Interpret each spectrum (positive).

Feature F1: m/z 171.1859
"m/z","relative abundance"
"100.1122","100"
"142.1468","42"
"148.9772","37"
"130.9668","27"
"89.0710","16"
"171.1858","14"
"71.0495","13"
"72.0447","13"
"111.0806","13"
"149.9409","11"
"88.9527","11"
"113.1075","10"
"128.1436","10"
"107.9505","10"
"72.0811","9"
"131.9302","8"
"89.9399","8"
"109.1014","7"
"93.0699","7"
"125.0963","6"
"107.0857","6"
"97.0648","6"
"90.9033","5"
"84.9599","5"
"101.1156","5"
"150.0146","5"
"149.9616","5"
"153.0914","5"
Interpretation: Ion C10H23N2+, likely [M+H]+ of C10H22N2; structure open. (p = 0.85). tR 2.2 min.
Fragment ions: 171.1858 = C10H23N2+ (precursor); 128.1436 = C8H18N+ (loss of C2H5N); 113.1075 = C6H13N2+ (loss of C4H10); 100.1122 = C6H14N+ (loss of C4H9N); 93.0699 = C7H9+ (loss of C3H14N2); 72.0811 = C4H10N+ (loss of C6H13N)

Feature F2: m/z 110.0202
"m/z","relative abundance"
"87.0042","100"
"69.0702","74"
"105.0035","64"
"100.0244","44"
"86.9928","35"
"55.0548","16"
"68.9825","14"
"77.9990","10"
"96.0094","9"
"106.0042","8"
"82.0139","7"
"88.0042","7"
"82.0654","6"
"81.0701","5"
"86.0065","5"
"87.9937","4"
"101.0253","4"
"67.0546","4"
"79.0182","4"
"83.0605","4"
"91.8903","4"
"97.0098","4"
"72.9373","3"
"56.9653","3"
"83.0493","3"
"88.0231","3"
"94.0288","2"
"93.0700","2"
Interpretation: Probably not a sample metabolite as such: magnesium adduct ion, MgC2H4N3O+. A better scan would help confirm this. (p = 0.89). tR 2.2 min.

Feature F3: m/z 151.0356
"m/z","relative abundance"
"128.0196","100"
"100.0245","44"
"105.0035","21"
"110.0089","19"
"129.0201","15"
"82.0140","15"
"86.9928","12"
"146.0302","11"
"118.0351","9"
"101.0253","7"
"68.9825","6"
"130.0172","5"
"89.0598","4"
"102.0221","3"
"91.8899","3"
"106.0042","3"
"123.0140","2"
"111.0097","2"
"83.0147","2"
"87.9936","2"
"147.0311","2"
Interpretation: Probably not a sample metabolite as such: magnesium adduct ion, MgC5H7N2O2+. (p = 0.79). tR 2.2 min.
